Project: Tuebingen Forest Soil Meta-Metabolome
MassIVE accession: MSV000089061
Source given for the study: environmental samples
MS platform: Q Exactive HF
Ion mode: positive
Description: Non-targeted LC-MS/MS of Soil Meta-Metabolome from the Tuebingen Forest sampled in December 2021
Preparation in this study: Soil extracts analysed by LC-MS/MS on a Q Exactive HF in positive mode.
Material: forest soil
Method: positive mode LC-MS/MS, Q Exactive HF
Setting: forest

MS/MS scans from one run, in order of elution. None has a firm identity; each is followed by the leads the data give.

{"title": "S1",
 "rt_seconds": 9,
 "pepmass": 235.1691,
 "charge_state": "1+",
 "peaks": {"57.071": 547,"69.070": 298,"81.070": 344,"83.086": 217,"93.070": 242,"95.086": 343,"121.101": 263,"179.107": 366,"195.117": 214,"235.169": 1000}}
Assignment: Ion C15H23O2+, likely [M+H]+ of C15H22O2; structure open.
Assigned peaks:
- 235.169: C15H23O2+ precursor
- 179.107: C11H15O2+ (loss of C4H8)
- 95.086: C7H11+
- 93.070: C7H9+
- 83.086: C6H11+
- 81.070: C6H9+
- 69.070: C5H9+
- 57.071: C4H9+

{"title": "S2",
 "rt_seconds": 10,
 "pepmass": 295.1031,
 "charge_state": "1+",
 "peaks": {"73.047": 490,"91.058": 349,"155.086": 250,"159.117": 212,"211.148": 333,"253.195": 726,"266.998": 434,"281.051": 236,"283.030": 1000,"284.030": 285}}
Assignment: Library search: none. No confident formula.

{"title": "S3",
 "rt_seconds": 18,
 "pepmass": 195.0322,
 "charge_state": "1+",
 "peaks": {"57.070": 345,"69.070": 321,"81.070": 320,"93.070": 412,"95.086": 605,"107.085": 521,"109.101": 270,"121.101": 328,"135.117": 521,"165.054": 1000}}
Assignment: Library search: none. No confident formula. Small ions: 69.070 C5H9+, 57.070 C4H9+.

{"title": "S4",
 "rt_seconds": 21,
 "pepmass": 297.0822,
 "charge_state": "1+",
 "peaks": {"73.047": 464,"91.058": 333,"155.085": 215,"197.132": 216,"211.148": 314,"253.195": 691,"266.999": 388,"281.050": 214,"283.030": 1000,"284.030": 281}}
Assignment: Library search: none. No confident formula.

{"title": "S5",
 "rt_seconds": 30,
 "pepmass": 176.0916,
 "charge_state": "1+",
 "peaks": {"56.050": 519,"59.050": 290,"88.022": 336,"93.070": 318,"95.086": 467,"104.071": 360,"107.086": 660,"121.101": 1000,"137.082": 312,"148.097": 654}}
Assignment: Ion C7H14NO4+, likely [M+H]+ of C7H13NO4; structure open.

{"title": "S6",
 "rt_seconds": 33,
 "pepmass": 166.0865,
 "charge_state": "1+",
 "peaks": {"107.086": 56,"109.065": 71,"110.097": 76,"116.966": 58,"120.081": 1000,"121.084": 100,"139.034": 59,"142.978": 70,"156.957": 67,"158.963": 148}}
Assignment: Ion C9H12NO2+, likely [M+H]+ of C9H11NO2; structure open.
Assigned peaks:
- 120.081: C8H10N+ (loss of CH2O2)
- 110.097: C7H12N+ (loss of C2O2)
- 109.065: C7H9O+ (loss of C2H3NO)
- 107.086: C8H11+ (loss of CHNO2)

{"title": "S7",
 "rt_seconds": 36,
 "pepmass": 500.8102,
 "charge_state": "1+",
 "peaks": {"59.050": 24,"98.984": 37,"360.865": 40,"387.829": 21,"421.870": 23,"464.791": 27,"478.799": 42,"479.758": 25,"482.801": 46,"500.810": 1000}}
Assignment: Reads as inorganic or metal-containing ion.

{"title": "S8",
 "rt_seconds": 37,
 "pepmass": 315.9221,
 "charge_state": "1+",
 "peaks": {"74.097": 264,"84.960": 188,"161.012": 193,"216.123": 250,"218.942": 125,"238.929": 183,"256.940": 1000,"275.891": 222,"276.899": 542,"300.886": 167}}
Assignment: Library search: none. No confident formula. Small ions: 74.097 C4H12N+.

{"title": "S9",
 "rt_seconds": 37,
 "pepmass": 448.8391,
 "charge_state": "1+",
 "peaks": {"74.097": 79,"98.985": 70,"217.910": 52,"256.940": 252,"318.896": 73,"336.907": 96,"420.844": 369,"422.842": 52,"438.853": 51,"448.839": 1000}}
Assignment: Reads as inorganic or metal-containing ion.

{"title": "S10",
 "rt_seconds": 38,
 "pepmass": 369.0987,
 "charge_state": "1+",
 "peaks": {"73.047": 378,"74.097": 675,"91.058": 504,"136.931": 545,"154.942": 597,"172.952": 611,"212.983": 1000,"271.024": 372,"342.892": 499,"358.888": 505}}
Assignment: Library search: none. No confident formula. Small ions: 74.097 C4H12N+.

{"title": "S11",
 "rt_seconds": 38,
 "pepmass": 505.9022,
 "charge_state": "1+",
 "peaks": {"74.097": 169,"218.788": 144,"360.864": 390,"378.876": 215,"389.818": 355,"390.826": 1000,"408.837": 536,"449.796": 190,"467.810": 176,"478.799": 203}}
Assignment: Reads as inorganic or metal-containing ion.

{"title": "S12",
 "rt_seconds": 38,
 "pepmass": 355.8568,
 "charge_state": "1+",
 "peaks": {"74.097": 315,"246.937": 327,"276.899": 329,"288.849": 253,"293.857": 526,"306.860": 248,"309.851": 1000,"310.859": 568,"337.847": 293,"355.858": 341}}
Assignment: Reads as inorganic or metal-containing ion.

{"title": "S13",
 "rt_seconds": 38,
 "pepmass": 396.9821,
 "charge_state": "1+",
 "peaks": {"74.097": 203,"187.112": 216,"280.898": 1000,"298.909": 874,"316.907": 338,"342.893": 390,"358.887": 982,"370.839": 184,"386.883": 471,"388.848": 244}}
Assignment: Reads as inorganic or metal-containing ion.

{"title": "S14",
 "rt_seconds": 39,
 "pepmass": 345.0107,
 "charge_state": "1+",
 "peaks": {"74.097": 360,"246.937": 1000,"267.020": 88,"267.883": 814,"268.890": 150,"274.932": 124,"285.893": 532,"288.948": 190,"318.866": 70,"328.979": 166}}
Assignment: Reads as inorganic or metal-containing ion.

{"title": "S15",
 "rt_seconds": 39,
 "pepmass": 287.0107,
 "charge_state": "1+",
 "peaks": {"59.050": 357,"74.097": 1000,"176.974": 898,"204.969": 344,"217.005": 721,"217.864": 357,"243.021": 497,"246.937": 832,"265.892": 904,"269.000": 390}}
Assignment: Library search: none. No confident formula. Losses from the precursor: H2O to 269.000, CO2 to 243.021. Small ions: 74.097 C4H12N+.

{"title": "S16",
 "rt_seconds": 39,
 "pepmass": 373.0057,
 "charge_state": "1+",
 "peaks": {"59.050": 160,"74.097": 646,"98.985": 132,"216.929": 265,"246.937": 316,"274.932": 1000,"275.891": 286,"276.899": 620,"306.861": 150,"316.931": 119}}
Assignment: Reads as inorganic or metal-containing ion.

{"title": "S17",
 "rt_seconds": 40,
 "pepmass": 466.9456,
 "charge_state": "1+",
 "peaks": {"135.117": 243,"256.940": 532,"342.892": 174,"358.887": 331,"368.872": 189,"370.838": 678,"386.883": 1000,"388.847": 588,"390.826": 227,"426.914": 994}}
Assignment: Reads as inorganic or metal-containing ion.

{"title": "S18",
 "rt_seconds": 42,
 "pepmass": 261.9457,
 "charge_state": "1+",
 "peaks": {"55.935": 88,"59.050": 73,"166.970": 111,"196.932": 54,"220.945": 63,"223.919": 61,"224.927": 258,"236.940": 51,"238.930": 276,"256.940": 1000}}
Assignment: Reads as inorganic or metal-containing ion.

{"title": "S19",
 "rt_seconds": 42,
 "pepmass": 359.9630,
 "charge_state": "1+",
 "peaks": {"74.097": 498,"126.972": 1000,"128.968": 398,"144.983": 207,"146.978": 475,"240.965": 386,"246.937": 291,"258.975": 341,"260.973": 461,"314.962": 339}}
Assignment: Reads as inorganic or metal-containing ion.

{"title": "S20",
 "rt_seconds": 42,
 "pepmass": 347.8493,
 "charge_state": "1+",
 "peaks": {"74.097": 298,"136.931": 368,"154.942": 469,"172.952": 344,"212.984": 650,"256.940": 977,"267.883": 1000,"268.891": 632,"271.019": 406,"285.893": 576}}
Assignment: Reads as inorganic or metal-containing ion.

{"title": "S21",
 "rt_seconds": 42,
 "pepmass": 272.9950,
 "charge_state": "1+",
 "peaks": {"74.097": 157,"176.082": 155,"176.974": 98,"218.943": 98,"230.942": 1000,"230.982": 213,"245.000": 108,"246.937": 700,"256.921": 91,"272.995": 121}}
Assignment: Reads as inorganic or metal-containing ion.

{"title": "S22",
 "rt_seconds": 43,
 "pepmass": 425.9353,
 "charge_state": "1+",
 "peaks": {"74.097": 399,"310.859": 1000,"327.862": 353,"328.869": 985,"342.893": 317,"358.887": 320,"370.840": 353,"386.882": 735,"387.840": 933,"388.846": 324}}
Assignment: Reads as inorganic or metal-containing ion.

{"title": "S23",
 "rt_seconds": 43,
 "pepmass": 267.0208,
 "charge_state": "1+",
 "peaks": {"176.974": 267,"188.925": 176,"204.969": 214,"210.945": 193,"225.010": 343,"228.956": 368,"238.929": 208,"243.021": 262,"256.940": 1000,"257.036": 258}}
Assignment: Reads as inorganic or metal-containing ion.

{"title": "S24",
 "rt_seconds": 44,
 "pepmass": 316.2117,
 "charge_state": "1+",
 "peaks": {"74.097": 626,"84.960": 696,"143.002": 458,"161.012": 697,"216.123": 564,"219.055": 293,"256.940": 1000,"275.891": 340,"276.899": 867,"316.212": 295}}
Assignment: Best ion formula, uncertain: C16H30NO5+. This scan alone may not settle the call. Much of the strong signal is not assigned to this ion.

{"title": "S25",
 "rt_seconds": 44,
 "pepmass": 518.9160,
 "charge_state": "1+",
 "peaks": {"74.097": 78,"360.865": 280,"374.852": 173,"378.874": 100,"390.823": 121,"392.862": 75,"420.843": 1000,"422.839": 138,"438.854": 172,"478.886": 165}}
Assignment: Reads as inorganic or metal-containing ion.

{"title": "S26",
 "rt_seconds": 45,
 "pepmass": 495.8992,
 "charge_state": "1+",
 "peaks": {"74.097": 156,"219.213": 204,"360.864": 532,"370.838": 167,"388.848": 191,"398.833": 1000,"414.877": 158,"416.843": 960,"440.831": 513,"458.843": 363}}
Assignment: Reads as inorganic or metal-containing ion.

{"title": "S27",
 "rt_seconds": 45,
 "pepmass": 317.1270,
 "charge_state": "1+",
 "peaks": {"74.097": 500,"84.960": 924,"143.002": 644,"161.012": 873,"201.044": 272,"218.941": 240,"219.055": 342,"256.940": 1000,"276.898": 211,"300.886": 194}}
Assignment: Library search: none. No confident formula. Small ions: 74.097 C4H12N+.

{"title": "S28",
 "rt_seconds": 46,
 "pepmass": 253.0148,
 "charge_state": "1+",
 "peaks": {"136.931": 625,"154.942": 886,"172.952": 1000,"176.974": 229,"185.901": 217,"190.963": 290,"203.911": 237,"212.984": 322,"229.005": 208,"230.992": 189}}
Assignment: Reads as inorganic or metal-containing ion.

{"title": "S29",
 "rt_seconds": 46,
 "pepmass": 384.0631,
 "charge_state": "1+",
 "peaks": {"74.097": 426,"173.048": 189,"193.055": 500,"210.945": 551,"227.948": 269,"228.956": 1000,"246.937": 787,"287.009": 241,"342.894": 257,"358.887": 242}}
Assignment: Reads as inorganic or metal-containing ion.

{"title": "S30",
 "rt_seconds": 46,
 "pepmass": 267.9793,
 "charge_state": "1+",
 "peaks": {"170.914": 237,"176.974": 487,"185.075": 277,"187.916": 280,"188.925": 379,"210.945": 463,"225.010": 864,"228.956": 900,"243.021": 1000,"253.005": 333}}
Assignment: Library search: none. No confident formula.

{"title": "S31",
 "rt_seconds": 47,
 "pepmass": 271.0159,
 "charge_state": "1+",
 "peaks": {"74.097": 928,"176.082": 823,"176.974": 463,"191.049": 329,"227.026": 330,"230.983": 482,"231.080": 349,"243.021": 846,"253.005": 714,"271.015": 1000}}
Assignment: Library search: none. No confident formula. Losses from the precursor: H2O to 253.005, CO to 243.021, CO2 to 227.026.

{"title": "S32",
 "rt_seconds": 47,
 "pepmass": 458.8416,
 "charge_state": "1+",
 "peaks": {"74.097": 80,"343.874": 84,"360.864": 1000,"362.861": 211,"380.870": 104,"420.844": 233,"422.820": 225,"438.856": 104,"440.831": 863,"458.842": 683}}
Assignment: Reads as inorganic or metal-containing ion.

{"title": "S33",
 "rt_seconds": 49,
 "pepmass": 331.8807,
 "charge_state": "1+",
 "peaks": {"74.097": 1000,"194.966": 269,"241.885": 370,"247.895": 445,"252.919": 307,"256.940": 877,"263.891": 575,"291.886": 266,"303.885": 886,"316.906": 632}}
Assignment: Reads as inorganic or metal-containing ion.

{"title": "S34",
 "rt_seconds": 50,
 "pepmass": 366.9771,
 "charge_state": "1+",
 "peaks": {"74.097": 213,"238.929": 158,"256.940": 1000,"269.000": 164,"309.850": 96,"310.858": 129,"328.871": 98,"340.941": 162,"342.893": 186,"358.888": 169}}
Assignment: Reads as inorganic or metal-containing ion.
